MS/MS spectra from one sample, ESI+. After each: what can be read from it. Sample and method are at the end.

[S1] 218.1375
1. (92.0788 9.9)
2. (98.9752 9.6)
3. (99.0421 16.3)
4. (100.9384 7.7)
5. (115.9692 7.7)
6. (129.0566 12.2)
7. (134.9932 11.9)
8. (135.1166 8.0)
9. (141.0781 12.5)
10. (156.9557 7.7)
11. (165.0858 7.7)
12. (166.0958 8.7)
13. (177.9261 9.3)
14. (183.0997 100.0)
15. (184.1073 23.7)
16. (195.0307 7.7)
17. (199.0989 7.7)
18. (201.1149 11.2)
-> Best ion formula, uncertain: C10H20NO4+. A better scan would help confirm this. Observed at 76 s.

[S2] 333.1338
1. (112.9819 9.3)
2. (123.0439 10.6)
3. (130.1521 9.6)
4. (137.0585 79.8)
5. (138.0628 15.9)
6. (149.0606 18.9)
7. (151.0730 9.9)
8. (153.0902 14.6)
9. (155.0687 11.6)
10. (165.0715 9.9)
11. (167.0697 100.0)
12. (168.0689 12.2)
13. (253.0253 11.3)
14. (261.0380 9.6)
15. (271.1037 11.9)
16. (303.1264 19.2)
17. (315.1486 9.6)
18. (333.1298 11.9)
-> Best ion formula, uncertain: C18H21O6+. Estimated probability 0.87. Observed at 81 s.
Peaks: 123.0439: C7H7O2+ | 137.0585: C8H9O2+ | 153.0902: C9H13O2+ | 155.0687: C8H11O3+ | 167.0697: C9H11O3+ | 261.0380: C13H9O6+ loss of C5H12 | 333.1298: C18H21O6+ precursor

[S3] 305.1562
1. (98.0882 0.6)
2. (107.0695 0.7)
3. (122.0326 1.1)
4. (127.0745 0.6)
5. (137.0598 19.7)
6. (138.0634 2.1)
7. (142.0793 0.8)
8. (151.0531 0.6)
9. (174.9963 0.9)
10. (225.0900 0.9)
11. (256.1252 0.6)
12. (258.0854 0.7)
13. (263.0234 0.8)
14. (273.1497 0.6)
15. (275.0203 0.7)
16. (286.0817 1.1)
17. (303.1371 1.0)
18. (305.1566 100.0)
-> [M+Na]+ of C12H26O7; probably Hexaethylene glycol, OCCOCCOCCOCCOCCOCCO or a near isomer. This ion alone may not settle the call. Estimated probability 0.77. Observed at 80 s.
Peaks: 137.0598: C8H9O2+ | 305.1566: C12H26NaO7+ precursor

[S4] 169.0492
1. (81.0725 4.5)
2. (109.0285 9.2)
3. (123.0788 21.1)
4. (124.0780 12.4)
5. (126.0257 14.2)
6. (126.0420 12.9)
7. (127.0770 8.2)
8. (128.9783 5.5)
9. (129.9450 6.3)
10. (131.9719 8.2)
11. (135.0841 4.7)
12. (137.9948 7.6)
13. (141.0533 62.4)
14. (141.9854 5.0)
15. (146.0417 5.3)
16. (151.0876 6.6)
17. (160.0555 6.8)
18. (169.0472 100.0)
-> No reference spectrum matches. No formula scored well. Neutral losses: CO to 141.0533, HNCO to 126.0420, C2H4O2 to 109.0285. Small ions: 109.0285 C6H5O2+. Observed at 78 s.

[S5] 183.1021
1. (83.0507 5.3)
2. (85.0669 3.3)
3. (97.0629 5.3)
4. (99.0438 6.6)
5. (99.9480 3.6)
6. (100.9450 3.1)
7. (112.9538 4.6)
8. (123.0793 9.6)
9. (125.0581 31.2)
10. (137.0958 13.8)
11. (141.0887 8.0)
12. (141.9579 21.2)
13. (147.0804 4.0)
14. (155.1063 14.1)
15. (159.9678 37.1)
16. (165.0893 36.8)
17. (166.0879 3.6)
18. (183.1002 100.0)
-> The ion is C10H15O3+. A better scan would help confirm this. Observed at 84 s.

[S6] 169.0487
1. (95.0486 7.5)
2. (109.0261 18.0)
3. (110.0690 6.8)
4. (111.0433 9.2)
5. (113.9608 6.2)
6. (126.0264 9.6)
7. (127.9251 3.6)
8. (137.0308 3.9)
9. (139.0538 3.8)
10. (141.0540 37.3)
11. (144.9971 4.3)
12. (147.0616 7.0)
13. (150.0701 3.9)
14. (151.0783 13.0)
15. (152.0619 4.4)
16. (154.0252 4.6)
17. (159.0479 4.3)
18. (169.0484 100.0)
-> The ion is C8H9O4+. A better scan would help confirm this. Observed at 81 s.

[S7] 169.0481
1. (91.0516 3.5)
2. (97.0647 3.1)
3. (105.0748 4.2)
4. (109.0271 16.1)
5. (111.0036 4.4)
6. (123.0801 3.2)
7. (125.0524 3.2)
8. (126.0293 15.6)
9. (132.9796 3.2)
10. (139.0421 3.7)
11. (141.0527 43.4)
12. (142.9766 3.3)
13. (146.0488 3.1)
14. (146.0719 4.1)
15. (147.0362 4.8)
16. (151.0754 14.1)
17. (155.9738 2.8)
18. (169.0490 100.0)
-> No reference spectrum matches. No formula scored well. Neutral losses: CO to 141.0527, C2H4O2 to 109.0271. Small ions: 97.0647 C6H9O+. Observed at 82 s.

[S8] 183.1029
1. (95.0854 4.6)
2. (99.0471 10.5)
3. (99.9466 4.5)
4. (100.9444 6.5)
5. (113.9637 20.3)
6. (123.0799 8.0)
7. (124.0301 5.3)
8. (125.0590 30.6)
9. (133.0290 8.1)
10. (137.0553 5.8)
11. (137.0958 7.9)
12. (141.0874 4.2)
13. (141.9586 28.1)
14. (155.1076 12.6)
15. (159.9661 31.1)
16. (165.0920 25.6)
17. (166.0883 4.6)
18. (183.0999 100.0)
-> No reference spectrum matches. No formula scored well. Neutral losses: H2O to 165.0920, CO to 155.1076, CH2O2 to 137.0958, C3H9N to 124.0301. Small ions: 137.0958 C9H13O+, 123.0799 C8H11O+, 95.0854 C7H11+. Observed at 77 s.

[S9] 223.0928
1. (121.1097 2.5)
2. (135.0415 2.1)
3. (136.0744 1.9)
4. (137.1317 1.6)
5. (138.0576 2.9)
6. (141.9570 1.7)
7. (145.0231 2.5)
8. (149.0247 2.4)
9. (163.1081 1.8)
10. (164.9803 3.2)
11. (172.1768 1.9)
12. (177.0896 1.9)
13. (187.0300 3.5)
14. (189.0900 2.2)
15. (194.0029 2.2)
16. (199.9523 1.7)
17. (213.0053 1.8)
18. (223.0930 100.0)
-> Best ion formula, uncertain: C10H16NaO4+. A better scan would help confirm this. Observed at 83 s.

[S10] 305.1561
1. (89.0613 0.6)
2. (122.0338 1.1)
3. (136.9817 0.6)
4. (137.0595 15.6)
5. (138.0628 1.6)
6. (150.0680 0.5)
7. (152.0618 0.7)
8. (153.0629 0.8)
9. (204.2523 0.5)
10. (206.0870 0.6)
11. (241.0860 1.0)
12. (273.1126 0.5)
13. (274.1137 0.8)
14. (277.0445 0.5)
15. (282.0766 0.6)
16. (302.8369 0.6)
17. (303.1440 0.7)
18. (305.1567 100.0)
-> [M+Na]+ of C12H26O7; probably Hexaethylene glycol, OCCOCCOCCOCCOCCOCCO or a near isomer. This ion alone may not settle the call. Estimated probability 0.73. Observed at 83 s.
Peaks: 137.0595: C8H9O2+ | 305.1567: C12H26NaO7+ precursor

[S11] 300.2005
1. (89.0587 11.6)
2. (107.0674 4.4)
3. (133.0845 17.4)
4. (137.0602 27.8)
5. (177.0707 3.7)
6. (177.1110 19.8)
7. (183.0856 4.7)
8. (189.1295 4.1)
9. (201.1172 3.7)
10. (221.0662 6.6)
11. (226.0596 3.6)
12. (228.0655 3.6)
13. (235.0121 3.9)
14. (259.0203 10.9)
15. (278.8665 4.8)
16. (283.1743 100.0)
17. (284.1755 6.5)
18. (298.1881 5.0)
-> Tentatively Hexaethylene glycol, OCCOCCOCCOCCOCCOCCO (C12H26O7, [M+NH4]+). A better scan would help confirm this. Estimated probability 0.51. Observed at 81 s.
Candidates for C12H26O7 [M+NH4]+, with the chance of each: Hexaethylene glycol, OCCOCCOCCOCCOCCOCCO (51%) | none of these (49%)
Peaks: 89.0587: C4H9O2+ | 133.0845: C6H13O3+ | 183.0856: C6H15O6+ | 283.1743: C12H27O7+ loss of NH3

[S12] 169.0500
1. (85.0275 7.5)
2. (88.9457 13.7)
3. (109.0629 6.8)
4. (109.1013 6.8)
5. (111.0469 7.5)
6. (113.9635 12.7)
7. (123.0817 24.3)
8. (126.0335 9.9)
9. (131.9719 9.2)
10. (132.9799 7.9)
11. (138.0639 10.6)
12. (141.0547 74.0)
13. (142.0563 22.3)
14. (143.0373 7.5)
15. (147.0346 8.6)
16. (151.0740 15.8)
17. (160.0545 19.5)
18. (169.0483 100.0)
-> The ion is C8H9O4+. A better scan would help confirm this. Observed at 76 s.

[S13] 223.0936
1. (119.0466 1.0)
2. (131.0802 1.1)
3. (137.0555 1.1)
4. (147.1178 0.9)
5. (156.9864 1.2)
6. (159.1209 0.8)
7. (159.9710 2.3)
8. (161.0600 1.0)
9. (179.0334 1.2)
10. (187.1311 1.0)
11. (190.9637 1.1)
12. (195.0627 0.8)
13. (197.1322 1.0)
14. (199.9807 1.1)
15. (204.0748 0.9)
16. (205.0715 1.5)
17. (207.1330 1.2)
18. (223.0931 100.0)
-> Best ion formula, uncertain: C10H16NaO4+. A better scan would help confirm this. Observed at 79 s.

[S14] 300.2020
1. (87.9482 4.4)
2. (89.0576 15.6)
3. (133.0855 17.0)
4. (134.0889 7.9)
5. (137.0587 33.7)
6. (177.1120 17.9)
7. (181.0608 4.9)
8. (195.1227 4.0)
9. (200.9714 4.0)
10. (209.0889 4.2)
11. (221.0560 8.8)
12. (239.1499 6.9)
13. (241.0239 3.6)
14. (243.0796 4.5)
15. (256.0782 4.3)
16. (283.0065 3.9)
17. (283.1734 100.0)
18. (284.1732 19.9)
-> Tentatively Hexaethylene glycol, OCCOCCOCCOCCOCCOCCO (C12H26O7, [M+NH4]+). A better scan would help confirm this. Estimated probability 0.52. Observed at 82 s.
Candidates for C12H26O7 [M+NH4]+, with the chance of each: Hexaethylene glycol, OCCOCCOCCOCCOCCOCCO (52%) | none of these (48%)
Peaks: 133.0855: C6H13O3+ | 137.0587: C8H9O2+ | 195.1227: C8H19O5+ | 283.1734: C12H27O7+ loss of NH3

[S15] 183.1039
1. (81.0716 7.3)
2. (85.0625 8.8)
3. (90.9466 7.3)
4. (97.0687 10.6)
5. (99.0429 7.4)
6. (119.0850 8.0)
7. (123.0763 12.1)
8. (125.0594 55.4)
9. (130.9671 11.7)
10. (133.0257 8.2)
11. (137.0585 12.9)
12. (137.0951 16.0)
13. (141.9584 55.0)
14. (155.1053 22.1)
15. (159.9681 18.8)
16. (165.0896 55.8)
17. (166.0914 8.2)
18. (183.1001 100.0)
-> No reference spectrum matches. No formula scored well. Observed at 78 s.

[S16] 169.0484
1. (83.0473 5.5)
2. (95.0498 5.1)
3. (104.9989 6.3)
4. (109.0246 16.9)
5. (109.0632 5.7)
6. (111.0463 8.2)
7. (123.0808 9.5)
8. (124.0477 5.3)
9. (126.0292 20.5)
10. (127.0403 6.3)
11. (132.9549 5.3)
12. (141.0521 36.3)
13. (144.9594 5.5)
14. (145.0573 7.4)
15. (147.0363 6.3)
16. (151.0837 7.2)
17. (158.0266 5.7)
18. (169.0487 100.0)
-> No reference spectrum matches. No formula scored well. Neutral losses: CO to 141.0521, C3H2O3 to 83.0473. Observed at 79 s.

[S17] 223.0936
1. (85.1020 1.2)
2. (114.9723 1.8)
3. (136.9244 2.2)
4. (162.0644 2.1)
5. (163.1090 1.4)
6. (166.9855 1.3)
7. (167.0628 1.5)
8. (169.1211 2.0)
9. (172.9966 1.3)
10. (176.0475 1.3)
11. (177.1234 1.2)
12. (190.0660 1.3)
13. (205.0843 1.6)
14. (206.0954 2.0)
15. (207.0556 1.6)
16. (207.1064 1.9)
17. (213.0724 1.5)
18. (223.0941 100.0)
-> Best ion formula, uncertain: C10H16NaO4+. A better scan would help confirm this. Observed at 80 s.

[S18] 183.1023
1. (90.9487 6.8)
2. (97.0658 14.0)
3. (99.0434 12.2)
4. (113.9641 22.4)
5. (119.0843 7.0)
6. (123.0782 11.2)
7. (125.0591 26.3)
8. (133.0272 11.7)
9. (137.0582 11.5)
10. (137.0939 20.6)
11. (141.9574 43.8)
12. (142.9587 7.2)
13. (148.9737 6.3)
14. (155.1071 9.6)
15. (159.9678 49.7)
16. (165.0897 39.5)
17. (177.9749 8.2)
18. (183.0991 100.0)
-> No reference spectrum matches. No formula scored well. Neutral losses: CO to 155.1071. Small ions: 125.0591 C7H9O2+, 119.0843 C9H11+, 99.0434 C5H7O2+. Observed at 79 s.

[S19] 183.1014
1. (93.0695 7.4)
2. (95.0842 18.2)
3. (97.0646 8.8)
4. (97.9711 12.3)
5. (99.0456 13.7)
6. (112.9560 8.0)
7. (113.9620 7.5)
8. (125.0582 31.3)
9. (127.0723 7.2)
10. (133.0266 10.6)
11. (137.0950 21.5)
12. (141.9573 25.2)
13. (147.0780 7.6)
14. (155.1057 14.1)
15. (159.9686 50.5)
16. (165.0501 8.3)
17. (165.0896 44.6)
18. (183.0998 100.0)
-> The ion is C10H15O3+. A better scan would help confirm this. Observed at 82 s.

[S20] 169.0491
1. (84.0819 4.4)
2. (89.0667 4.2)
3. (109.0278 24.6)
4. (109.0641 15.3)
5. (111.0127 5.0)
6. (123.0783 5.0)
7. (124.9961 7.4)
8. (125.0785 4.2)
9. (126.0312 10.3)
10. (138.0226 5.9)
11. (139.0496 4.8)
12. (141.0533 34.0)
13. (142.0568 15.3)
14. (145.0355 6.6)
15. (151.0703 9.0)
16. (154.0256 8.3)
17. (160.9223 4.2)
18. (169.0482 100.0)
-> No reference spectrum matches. No formula scored well. Neutral losses: CO to 141.0533, C2H4O2 to 109.0278. Small ions: 139.0496 C6H7N2O2+, 109.0278 C6H5O2+. Observed at 80 s.

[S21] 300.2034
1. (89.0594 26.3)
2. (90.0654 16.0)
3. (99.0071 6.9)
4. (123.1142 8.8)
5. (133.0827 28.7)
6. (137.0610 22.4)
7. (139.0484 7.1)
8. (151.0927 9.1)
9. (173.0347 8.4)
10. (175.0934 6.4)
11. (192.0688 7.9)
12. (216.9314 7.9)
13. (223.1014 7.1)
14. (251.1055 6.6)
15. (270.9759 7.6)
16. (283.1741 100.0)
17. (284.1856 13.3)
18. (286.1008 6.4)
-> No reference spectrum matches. No formula scored well. Small ions: 99.0071 C4H3O3+, 89.0594 C4H9O2+. Observed at 78 s.

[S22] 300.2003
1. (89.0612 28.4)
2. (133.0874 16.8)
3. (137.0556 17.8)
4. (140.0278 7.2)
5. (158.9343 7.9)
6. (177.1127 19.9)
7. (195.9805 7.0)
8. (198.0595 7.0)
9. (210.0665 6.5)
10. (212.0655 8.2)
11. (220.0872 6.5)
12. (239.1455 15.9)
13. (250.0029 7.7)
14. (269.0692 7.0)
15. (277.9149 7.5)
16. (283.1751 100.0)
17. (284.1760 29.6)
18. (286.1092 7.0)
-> [M+NH4]+ of C12H26O7; probably Hexaethylene glycol, OCCOCCOCCOCCOCCOCCO or a near isomer. A better scan would help confirm this. Estimated probability 0.78. Observed at 80 s.
Candidates for C12H26O7 [M+NH4]+, with the chance of each: Hexaethylene glycol, OCCOCCOCCOCCOCCOCCO (40%) | none of these (60%)
Peaks: 283.1751: C12H27O7+ loss of NH3

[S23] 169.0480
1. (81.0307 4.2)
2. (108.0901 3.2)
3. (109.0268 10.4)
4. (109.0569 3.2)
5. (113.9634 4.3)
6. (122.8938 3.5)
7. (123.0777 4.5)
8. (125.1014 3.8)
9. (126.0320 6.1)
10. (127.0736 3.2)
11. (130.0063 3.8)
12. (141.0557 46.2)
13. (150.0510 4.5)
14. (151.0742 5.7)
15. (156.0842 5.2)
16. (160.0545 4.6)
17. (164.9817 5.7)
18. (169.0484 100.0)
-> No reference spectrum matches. No formula scored well. Neutral losses: C2H4O2 to 109.0268. Observed at 81 s.

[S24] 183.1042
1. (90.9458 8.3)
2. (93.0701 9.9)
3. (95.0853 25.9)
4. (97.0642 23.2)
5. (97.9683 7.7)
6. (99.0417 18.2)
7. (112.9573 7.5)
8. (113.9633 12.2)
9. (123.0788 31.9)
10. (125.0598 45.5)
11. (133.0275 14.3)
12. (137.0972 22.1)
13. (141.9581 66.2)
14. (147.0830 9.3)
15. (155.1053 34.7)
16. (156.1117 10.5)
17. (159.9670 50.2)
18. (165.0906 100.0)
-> Best ion formula, uncertain: C10H15O3+. Estimated probability 0.84. Observed at 82 s.
Peaks: 93.0701: C7H9+ loss of C3H6O3 | 95.0853: C7H11+ loss of C3H4O3 | 97.0642: C6H9O+ loss of C4H6O2 | 125.0598: C7H9O2+ loss of C3H6O | 155.1053: C9H15O2+ loss of CO | 165.0906: C10H13O2+ loss of H2O

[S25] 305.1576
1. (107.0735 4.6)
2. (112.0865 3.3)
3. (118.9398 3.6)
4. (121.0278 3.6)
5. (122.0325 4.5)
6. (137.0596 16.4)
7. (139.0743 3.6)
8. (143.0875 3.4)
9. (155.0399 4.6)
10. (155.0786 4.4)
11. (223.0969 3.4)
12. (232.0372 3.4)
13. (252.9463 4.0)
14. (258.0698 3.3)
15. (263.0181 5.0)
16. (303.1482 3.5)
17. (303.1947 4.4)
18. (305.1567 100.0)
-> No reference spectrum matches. No formula scored well. Small ions: 137.0596 C8H9O2+, 112.0865 C5H10N3+. Observed at 76 s.
